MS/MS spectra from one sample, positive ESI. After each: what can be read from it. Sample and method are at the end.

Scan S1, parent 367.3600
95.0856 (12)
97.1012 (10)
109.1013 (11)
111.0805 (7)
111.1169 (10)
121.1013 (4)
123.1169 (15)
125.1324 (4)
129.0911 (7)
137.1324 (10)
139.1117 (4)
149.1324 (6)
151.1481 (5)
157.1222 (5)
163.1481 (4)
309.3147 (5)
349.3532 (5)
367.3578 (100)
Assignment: Low-mass fragments fit 163.1481 C12H19+, 157.1222 C9H17O2+, 151.1481 C11H19+, 149.1324 C11H17+, 139.1117 C9H15O+, 137.1324 C10H17+, 129.0911 C7H13O2+, 125.1324 C9H17+, 123.1169 C9H15+, 121.1013 C9H13+, 111.1169 C8H15+, 111.0805 C7H11O+, 109.1013 C8H13+, 97.1012 C7H13+, 95.0856 C7H11+. Eluted at 36.5 min.

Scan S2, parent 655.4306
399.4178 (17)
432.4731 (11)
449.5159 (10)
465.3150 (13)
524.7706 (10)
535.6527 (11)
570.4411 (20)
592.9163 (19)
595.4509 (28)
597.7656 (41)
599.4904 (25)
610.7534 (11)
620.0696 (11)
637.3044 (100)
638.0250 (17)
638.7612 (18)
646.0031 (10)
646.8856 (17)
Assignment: Tentative composition C38H59N2O7+. This ion alone may not settle the call. Eluted at 36.6 min.

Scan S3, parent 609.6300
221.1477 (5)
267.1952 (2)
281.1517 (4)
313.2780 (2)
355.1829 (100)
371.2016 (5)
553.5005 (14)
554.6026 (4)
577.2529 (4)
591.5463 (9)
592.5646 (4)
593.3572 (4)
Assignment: Reads as siloxane background ion. This scan alone may not settle the call. Eluted at 36.6 min.

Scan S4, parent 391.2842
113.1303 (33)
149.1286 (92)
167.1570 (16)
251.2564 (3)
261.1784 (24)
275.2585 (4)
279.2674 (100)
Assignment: Tentative composition C24H39O4+. Much of the strong signal is not assigned to this ion. Eluted at 36.7 min.

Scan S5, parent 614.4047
91.0543 (100) C7H7+
95.0856 (2)
105.0335 (14) C7H5O+
109.1013 (2)
111.0441 (16) C6H7O2+
129.0545 (23) C6H9O3+
171.0802 (3)
201.0904 (2)
239.2367 (6) C16H31O+
251.0917 (2)
367.2838 (2)
385.2946 (9) C22H41O5+
475.3949 (3)
Assignment: Ion C36H56NO7+, likely [M+NH4]+ of C36H52O7; structure open. Eluted at 36.7 min.
Chance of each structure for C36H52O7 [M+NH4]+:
CCCCCCCCCCCCCCCC(=O)OCC(O)C1OC(c2ccccc2)OC2COC(c3ccccc3)OC21 (0.18)
CC(C)CCCCCCCCCCCCC(=O)OCC(O)C1OC(c2ccccc2)OC2COC(c3ccccc3)OC21 (0.10)
none of these (0.72)

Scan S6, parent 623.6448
106.9159 (6)
164.9216 (6)
167.8177 (6)
168.9530 (5)
184.0720 (7)
202.2058 (6)
257.7195 (5)
308.8173 (5)
312.3260 (100) C20H42NO+
391.0101 (6)
445.4829 (6)
446.4560 (5)
455.2007 (9)
463.3489 (5)
504.8964 (5)
511.2625 (14)
520.1661 (6)
602.0495 (5)
Assignment: Tentative composition C40H83N2O2+. Eluted at 36.7 min.

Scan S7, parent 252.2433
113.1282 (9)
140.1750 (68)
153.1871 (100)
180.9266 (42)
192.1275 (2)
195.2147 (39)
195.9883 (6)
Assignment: Ion formula C15H30N3+; adduct and structure open. This scan alone may not settle the call. Much of the strong signal is not assigned to this ion. Eluted at 36.7 min.

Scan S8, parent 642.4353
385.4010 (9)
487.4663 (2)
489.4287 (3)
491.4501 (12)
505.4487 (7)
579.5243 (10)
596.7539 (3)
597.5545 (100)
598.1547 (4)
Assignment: Ion formula C38H60NO7+; adduct and structure open. This scan alone may not settle the call. Much of the strong signal is not assigned to this ion. Eluted at 36.8 min.

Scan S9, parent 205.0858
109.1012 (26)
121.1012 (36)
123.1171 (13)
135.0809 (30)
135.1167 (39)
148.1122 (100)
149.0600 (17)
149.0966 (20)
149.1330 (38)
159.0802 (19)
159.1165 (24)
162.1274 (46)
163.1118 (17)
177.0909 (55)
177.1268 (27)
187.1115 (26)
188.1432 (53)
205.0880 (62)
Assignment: Tentative composition C12H13O3+. This scan alone may not settle the call. Eluted at 36.8 min.

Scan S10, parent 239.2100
98.0965 (13) C6H12N+
124.1121 (14) C8H14N+
125.0961 (14) C8H13O+
126.1278 (7) C8H16N+
127.1311 (4)
138.1277 (11) C9H16N+
139.1117 (17) C9H15O+
139.1231 (5) C8H15N2+
140.1263 (3)
156.1382 (3)
164.1433 (14) C11H18N+ (loss of C3H9NO)
165.1274 (3) C11H17O+ (loss of C3H10N2)
178.1590 (6) C12H20N+ (loss of C2H7NO)
182.1537 (72) C11H20NO+ (loss of C3H7N)
196.1694 (23) C12H22NO+ (loss of C2H5N)
221.2011 (12) C14H25N2+ (loss of H2O)
222.1850 (24) C14H24NO+ (loss of NH3)
239.2116 (100) precursor
Assignment: Ion C14H27N2O+, likely [M+H]+ of C14H26N2O; structure open. Eluted at 36.9 min.

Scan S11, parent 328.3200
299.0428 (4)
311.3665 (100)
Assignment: Ion formula C20H42NO2+; adduct and structure open. Much of the strong signal is not assigned to this ion. Eluted at 37.0 min.

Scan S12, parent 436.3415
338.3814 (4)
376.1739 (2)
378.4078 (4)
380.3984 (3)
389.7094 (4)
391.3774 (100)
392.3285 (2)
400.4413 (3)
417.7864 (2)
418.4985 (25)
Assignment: Tentative composition C26H46NO4+. This scan alone may not settle the call. Much of the strong signal is not assigned to this ion. Eluted at 37.1 min.

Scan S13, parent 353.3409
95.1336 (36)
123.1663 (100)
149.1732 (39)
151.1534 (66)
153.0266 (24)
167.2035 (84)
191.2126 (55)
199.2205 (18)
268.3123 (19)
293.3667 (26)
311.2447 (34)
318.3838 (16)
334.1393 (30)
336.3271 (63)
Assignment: Ion formula C23H45O2+; adduct and structure open. This scan alone may not settle the call. Much of the strong signal is not assigned to this ion. Eluted at 37.1 min.

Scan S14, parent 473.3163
305.1299 (3)
356.3879 (2)
361.1921 (39) C21H30O3P+
417.2547 (100) C25H38O3P+ (loss of C4H8)
473.3174 (18) precursor
Assignment: Ion C29H46O3P+, likely [M+H]+ of C29H45O3P; structure open. Likely class: Benzene and substituted derivatives. Eluted at 37.1 min.
Chance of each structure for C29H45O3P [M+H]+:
CC(C)(C)c1ccc(OP(C)(=O)Oc2ccc(C(C)(C)C)cc2C(C)(C)C)c(C(C)(C)C)c1 (0.30)
bis(2,4-ditert-butylphenyl) methyl phosphite, COP(Oc1ccc(C(C)(C)C)cc1C(C)(C)C)Oc1ccc(C(C)(C)C)cc1C(C)(C)C (0.11)
Cc1cc(C(C)(C)C)c(OP(O)Oc2ccc(C(C)(C)C)cc2C(C)(C)C)c(C(C)(C)C)c1 (0.04)
Cc1cc(C(C)(C)C)cc(C(C)(C)C)c1OP(O)Oc1ccc(C(C)(C)C)cc1C(C)(C)C (0.03)
none of these (0.52)

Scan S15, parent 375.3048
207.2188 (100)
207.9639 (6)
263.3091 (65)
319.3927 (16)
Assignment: Tentative composition C28H39+. This scan alone may not settle the call. Much of the strong signal is not assigned to this ion. Eluted at 37.2 min.

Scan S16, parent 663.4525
184.0730 (3)
439.2030 (14) C26H32O4P+
495.2651 (100) C30H40O4P+
551.3281 (80) C34H48O4P+
607.3906 (29) C38H56O4P+ (loss of C4H8)
663.4473 (4) precursor
Assignment: [M+H]+ of C42H63O4P, probably Tris(2,4-di-tert-butylphenyl)phosphate, CC(C)(C)c1ccc(OP(=O)(Oc2ccc(C(C)(C)C)cc2C(C)(C)C)Oc2ccc(C(C)(C)C)cc2C(C)(C)C)c(C(C)(C)C)c1. Likely class: Organic phosphoric acids and derivatives. Eluted at 37.2 min.
Chance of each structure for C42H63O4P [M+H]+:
Tris(2,4-di-tert-butylphenyl)phosphate, CC(C)(C)c1ccc(OP(=O)(Oc2ccc(C(C)(C)C)cc2C(C)(C)C)Oc2ccc(C(C)(C)C)cc2C(C)(C)C)c(C(C)(C)C)c1 (0.80)
tris(3,5-ditert-butylphenyl) phosphate, CC(C)(C)c1cc(OP(=O)(Oc2cc(C(C)(C)C)cc(C(C)(C)C)c2)Oc2cc(C(C)(C)C)cc(C(C)(C)C)c2)cc(C(C)(C)C)c1 (0.04)
none of these (0.16)

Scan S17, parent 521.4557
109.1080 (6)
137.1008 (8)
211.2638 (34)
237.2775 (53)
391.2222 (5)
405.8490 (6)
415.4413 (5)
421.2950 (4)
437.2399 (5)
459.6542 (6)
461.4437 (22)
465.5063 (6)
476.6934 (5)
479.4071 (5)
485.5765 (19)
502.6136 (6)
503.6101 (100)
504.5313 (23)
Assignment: Ion formula C33H61O4+; adduct and structure open. This scan alone may not settle the call. Eluted at 37.3 min.

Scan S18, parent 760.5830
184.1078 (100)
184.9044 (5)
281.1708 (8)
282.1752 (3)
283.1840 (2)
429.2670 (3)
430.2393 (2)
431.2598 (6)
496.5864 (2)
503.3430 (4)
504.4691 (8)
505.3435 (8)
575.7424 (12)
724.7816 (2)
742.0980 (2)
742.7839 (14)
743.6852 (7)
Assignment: Tentative composition C42H83NO8P+. This scan alone may not settle the call. Eluted at 37.3 min.

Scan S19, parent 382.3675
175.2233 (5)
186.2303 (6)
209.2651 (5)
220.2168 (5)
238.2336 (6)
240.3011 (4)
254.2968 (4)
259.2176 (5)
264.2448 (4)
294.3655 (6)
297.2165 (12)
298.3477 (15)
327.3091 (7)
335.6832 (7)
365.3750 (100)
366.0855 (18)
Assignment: Ion formula C24H48NO2+; adduct and structure open. This scan alone may not settle the call. Much of the strong signal is not assigned to this ion. Eluted at 37.4 min.

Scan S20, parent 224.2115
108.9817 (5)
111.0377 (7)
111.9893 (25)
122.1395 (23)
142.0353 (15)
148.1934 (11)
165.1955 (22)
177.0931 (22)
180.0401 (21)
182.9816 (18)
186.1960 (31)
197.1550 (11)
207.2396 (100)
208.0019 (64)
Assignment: Ion formula C13H26N3+; adduct and structure open. This scan alone may not settle the call. Much of the strong signal is not assigned to this ion. Eluted at 37.5 min.

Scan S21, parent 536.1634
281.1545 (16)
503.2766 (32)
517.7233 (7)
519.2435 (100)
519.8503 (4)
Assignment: Reads as siloxane background ion. This scan alone may not settle the call. Eluted at 37.5 min.

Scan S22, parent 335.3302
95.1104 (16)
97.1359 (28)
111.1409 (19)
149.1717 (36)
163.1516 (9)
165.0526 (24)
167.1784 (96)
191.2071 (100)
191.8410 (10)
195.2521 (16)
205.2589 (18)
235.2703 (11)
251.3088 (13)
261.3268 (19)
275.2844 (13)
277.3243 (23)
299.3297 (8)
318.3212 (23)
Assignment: Ion formula C23H43O+; adduct and structure open. This scan alone may not settle the call. Much of the strong signal is not assigned to this ion. Eluted at 37.5 min.

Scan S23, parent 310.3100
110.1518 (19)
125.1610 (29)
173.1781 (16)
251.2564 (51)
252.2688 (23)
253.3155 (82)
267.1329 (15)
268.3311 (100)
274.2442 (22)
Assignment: Tentative composition C20H40NO+. This scan alone may not settle the call. Much of the strong signal is not assigned to this ion. Eluted at 37.6 min.

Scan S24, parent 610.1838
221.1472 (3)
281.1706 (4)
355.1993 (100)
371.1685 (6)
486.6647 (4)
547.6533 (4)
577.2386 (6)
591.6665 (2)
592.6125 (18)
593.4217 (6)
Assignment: Reads as siloxane background ion. This scan alone may not settle the call. Eluted at 37.7 min.

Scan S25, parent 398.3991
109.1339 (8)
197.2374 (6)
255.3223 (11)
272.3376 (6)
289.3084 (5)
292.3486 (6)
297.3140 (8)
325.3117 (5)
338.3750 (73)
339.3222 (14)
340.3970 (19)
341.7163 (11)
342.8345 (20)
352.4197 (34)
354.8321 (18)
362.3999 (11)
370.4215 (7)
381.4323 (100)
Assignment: Ion formula C25H52NO2+; adduct and structure open. This scan alone may not settle the call. Much of the strong signal is not assigned to this ion. Eluted at 37.8 min.

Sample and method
Source: Homo sapiens
MS platform: LTQ Orbitrap Velos
Preparation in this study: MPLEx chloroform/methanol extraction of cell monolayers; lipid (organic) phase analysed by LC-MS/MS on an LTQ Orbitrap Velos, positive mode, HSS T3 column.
Sample: method: lipidomics LC-MS/MS positive mode, HSS T3 column, LTQ Orbitrap Velos; treatment: icMERS-CoV infection; time: 0 h; material: primary human airway epithelial cells
Data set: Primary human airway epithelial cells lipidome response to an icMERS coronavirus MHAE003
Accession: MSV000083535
